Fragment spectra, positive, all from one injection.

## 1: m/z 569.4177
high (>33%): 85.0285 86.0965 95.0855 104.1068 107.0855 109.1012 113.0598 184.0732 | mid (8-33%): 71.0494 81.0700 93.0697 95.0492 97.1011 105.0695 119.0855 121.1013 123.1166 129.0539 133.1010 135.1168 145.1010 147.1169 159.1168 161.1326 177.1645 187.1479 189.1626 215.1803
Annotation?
Fragments with one fitting formula: 161.1326 C12H17+, 159.1168 C12H15+, 147.1169 C11H15+, 145.1010 C11H13+, 135.1168 C10H15+, 133.1010 C10H13+, 123.1166 C9H15+, 121.1013 C9H13+, 119.0855 C9H11+, 113.0598 C6H9O2+, 109.1012 C8H13+, 107.0855 C8H11+, 105.0695 C8H9+, 104.1068 C5H14NO+, 97.1011 C7H13+, 95.0855 C7H11+, 95.0492 C6H7O+, 93.0697 C7H9+, 86.0965 C5H12N+, 85.0285 C4H5O2+, 81.0700 C6H9+, 71.0494 C4H7O+. Formula: undetermined. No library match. RT 5.1 min.

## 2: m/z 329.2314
high (>33%): 55.0549 [C4H7+] 67.0547 [C5H7+] 71.0860 [C5H11+] 79.0546 [C6H7+] 81.0700 [C6H9+] 83.0857 [C6H11+] 93.0698 [C7H9+] 95.0856 [C7H11+] 97.1014 [C7H13+] 99.0803 [C6H11O+] 105.0703 [C8H9+] 107.0858 [C8H11+] 109.1012 [C8H13+] 119.0859 [C9H11+] 121.1013 [C9H13+] 125.0964 [C8H13O+] 133.1014 [C10H13+ (loss of C8H20O5)] 139.1121 [C9H15O+ (loss of C9H18O4)] 158.0817 275.2017 [C18H27O2+ (loss of 3 H2O)] 293.2115 [C18H29O3+ (loss of 2 H2O)] | mid (8-33%): 69.0703 [C5H9+] 84.0446 91.0545 [C7H7+] 95.0488 [C6H7O+] 135.1172 [C10H15+ (loss of C8H18O5)] 163.1120 [C11H15O+ (loss of C7H18O4)] 173.1323 [C13H17+ (loss of C5H16O5)]
Annotation?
Tentative composition C18H33O5+. RT 5.2 min.

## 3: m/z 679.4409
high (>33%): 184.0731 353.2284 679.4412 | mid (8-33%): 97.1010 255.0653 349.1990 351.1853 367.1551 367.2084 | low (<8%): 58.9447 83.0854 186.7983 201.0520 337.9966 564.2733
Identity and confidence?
Fragments with one fitting formula: 97.1010 C7H13+, 83.0854 C6H11+. Formula: undetermined. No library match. RT 5.3 min.

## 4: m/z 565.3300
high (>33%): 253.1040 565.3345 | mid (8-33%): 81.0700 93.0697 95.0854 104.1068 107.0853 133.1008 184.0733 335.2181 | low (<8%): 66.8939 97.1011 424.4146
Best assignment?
Fragments with one fitting formula: 133.1008 C10H13+, 107.0853 C8H11+, 104.1068 C5H14NO+, 97.1011 C7H13+, 95.0854 C7H11+, 93.0697 C7H9+, 81.0700 C6H9+. Formula: undetermined. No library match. RT 5.5 min.

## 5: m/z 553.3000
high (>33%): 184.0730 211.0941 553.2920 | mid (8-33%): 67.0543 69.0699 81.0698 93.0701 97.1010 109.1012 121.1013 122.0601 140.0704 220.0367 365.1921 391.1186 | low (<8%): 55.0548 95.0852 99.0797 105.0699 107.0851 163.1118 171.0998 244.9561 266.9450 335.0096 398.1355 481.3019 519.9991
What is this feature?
Fragments with one fitting formula: 163.1118 C11H15O+, 140.0704 C7H10NO2+, 122.0601 C7H8NO+, 121.1013 C9H13+, 109.1012 C8H13+, 107.0851 C8H11+, 105.0699 C8H9+, 97.1010 C7H13+, 95.0852 C7H11+, 93.0701 C7H9+, 81.0698 C6H9+, 69.0699 C5H9+, 67.0543 C5H7+, 55.0548 C4H7+. Formula: undetermined. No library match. RT 5.8 min.

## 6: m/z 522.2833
high (>33%): 184.0731 [C5H15NO4P+] | mid (8-33%): 86.0964 [C5H12N+] 185.0765 | low (<8%): 60.0811 87.0996 104.1068 124.9996 [C2H6O4P+] 186.0773
Best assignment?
Probably LPS 18:2, C24H44NO9P, as [M+H]+. This scan alone may not settle the call. RT 5.9 min.

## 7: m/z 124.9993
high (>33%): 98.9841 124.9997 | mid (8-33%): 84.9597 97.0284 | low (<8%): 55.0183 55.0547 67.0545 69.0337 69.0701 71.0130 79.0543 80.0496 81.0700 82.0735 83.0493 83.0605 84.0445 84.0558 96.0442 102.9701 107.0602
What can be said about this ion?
Likely inorganic or metal-containing ion. This scan alone may not settle the call. RT 6.1 min.

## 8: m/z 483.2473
high (>33%): 146.9816 [C2H5NaO4P+] 483.2477 [C23H41NaO7P+ (precursor)] | mid (8-33%): 67.0545 [C5H7+] 81.0700 [C6H9+] 95.0855 [C7H11+] 337.2730 [C21H37O3+ (loss of C2H4NaO4P)] | low (<8%): 55.0545 69.0700 [C5H9+] 79.0543 [C6H7+] 83.0854 [C6H11+] 93.0697 [C7H9+] 97.1011 [C7H13+] 104.1068 107.0857 [C8H11+] 109.1009 [C8H13+] 119.0851 [C9H11+] 121.1007 [C9H13+] 123.0804 [C8H11O+] 125.0957 [C8H13O+] 133.1009 [C10H13+] 135.1168 149.1314 [C11H17+] 184.0735 189.1113 [C9H17O4+] 277.2148 333.9128 429.2966 479.5447
Identity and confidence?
Tentative composition C23H41NaO7P+. Another ion of the same compound would help confirm this. RT 6.1 min.

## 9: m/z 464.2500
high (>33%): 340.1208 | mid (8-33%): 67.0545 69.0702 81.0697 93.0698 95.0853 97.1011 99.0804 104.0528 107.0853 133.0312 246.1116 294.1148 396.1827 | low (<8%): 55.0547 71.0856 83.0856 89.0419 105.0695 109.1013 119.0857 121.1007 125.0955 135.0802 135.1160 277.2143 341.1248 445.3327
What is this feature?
Fragments with one fitting formula: 135.1160 C10H15+, 135.0802 C9H11O+, 121.1007 C9H13+, 119.0857 C9H11+, 109.1013 C8H13+, 107.0853 C8H11+, 105.0695 C8H9+, 99.0804 C6H11O+, 97.1011 C7H13+, 95.0853 C7H11+, 93.0698 C7H9+, 83.0856 C6H11+, 81.0697 C6H9+, 71.0856 C5H11+, 69.0702 C5H9+, 67.0545 C5H7+, 55.0547 C4H7+. Formula: undetermined. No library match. RT 6.3 min.

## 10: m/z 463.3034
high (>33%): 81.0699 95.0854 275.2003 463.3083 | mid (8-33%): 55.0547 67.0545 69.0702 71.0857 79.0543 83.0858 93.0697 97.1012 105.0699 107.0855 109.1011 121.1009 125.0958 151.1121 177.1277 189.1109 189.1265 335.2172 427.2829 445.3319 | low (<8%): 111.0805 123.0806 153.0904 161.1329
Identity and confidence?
Losses from the precursor: 2 H2O to 427.2829. Fragments with one fitting formula: 161.1329 C12H17+, 151.1121 C10H15O+, 123.0806 C8H11O+, 121.1009 C9H13+, 111.0805 C7H11O+, 109.1011 C8H13+, 107.0855 C8H11+, 105.0699 C8H9+, 97.1012 C7H13+, 95.0854 C7H11+, 93.0697 C7H9+, 83.0858 C6H11+, 81.0699 C6H9+, 79.0543 C6H7+, 71.0857 C5H11+, 69.0702 C5H9+, 67.0545 C5H7+, 55.0547 C4H7+. Tentative formulas, best first: C27H43O6+ 0.23. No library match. RT 6.4 min.

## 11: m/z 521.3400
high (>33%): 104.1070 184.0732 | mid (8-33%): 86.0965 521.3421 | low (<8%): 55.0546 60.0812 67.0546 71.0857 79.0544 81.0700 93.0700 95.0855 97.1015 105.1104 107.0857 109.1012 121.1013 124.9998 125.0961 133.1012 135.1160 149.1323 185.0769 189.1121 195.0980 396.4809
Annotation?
Fragments with one fitting formula: 104.1070 C5H14NO+, 86.0965 C5H12N+, 81.0700 C6H9+, 67.0546 C5H7+, 60.0812 C3H10N+. Formula: undetermined. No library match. RT 6.7 min.

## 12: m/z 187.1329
high (>33%): 67.0545 [C5H7+ (loss of C5H12O3)] 71.0493 [C4H7O+ (loss of C6H12O2)] 88.0216 95.0855 [C7H11+ (loss of C3H8O3)] 109.1012 [C8H13+ (loss of C2H6O3)] | mid (8-33%): 81.0336 [C5H5O+ (loss of C5H14O2)] 81.0700 [C6H9+ (loss of C4H10O3)] 83.0856 [C6H11+ (loss of C4H8O3)] 85.0285 [C4H5O2+ (loss of C6H14O)] 91.0539 [C7H7+ (loss of C3H12O3)] 93.0698 [C7H9+ (loss of C3H10O3)] 112.9999 114.0547 119.0855 [C9H11+ (loss of CH8O3)] 131.0855 137.0961 [C9H13O+ (loss of CH6O2)] 145.1010 146.0597 159.1171 | low (<8%): 69.0339 [C4H5O+ (loss of C6H14O2)] 116.1069 147.0533 171.0562
Annotation?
Likely formula C10H18O3 ([M+H]+, ion C10H19O3+). RT 6.7 min.
Possible structures for C10H18O3 [M+H]+ (probability): Methyl 9-oxononanoate, COC(=O)CCCCCCCC=O, p=6%; methyl 2-formyloctanoate, CCCCCCC(C=O)C(=O)OC, p=4%; other, p=90%

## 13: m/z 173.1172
high (>33%): 95.0855 [C7H11+ (loss of C2H6O3)] | mid (8-33%): 67.0546 [C5H7+ (loss of C4H10O3)] 71.0494 [C4H7O+ (loss of C5H10O2)] 81.0700 [C6H9+ (loss of C3H8O3)] 103.0753 [C5H11O2+ (loss of C4H6O)] 123.0804 [C8H11O+ (loss of CH6O2)] | low (<8%): 55.0547 57.0703 [C4H9+ (loss of C5H8O3)] 69.0701 71.0858 79.0544 [C6H7+ (loss of C3H10O3)] 89.0596 93.0699 96.0887 105.0700 117.0909 131.0854 149.9404
Best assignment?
Likely formula C9H16O3 ([M+H]+, ion C9H17O3+). RT 6.8 min.

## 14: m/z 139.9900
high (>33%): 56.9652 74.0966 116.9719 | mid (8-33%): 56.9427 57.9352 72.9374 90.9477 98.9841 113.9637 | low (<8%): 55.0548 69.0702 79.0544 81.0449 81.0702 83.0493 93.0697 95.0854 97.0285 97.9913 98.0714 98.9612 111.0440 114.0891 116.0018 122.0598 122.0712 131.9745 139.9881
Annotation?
Likely inorganic or metal-containing ion. RT 6.8 min.

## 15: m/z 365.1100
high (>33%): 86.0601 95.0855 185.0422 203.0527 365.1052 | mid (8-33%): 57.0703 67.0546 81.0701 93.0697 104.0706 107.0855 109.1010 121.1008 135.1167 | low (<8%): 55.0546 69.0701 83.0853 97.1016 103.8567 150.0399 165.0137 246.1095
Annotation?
Fragments with one fitting formula: 135.1167 C10H15+, 121.1008 C9H13+, 109.1010 C8H13+, 107.0855 C8H11+, 104.0706 C4H10NO2+, 97.1016 C7H13+, 95.0855 C7H11+, 93.0697 C7H9+, 86.0601 C4H8NO+, 83.0853 C6H11+, 81.0701 C6H9+, 69.0701 C5H9+, 67.0546 C5H7+, 57.0703 C4H9+, 55.0546 C4H7+. Tentative formulas, best first: C16H21N4O2S2+ 0.31. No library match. RT 7.1 min.

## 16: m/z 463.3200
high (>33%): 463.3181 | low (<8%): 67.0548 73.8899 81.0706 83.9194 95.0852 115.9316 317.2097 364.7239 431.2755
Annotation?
Tentative composition C31H43O3+. RT 7.2 min.

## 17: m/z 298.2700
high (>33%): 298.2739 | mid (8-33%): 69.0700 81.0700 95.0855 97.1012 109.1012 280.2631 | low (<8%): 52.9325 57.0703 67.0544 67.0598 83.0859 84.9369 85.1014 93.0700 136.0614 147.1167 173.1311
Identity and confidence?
Fragments with one fitting formula: 97.1012 C7H13+, 95.0855 C7H11+, 93.0700 C7H9+, 85.1014 C6H13+, 83.0859 C6H11+, 81.0700 C6H9+, 69.0700 C5H9+, 67.0544 C5H7+, 57.0703 C4H9+. Formula: undetermined. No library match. RT 7.3 min.

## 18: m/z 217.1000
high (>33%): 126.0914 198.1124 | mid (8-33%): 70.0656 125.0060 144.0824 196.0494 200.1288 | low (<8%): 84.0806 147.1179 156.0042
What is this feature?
Fragments with one fitting formula: 126.0914 C7H12NO+, 84.0806 C5H10N+, 70.0656 C4H8N+. Formula: undetermined. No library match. RT 7.4 min.

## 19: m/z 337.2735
high (>33%): 67.0546 [C5H7+] 81.0700 [C6H9+] 95.0855 [C7H11+] 109.1013 [C8H13+] 337.2731 [C21H37O3+ (precursor)] | mid (8-33%): 55.0547 [C4H7+] 57.0339 [C3H5O+] 57.0703 [C4H9+] 69.0702 [C5H9+] 83.0856 [C6H11+] 93.0700 [C7H9+] 97.1012 [C7H13+] 121.1012 [C9H13+] 123.1166 [C9H15+] 135.1166 [C10H15+] 137.1320 [C10H17+] 176.9855 191.0009 227.0377 245.2257 [C18H29+ (loss of C3H8O3)] 263.2364 [C18H31O+ (loss of C3H6O2)] | low (<8%): 79.0544 [C6H7+] 107.0855 [C8H11+] 111.1169 [C8H15+] 119.0852 [C9H11+] 133.1016 [C10H13+] 147.1165 [C11H15+ (loss of C10H22O3)] 205.0166
Which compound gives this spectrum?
Probably MG 18:2, C21H38O4, as [M+H-H2O]+. RT 7.5 min.

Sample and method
Source given for the study: C57BL/6N
Acquired on: Q Exactive
Study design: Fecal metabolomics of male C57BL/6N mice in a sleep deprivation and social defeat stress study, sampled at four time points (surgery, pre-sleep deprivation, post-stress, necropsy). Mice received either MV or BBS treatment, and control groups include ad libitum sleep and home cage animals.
Extract: methanol-water (1:1)
Time: post stress
Method: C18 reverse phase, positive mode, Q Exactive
Material: control food
Latitude and longitude as deposited: 42.06 N, 87.67 W
Project: ONR Primary - Stool
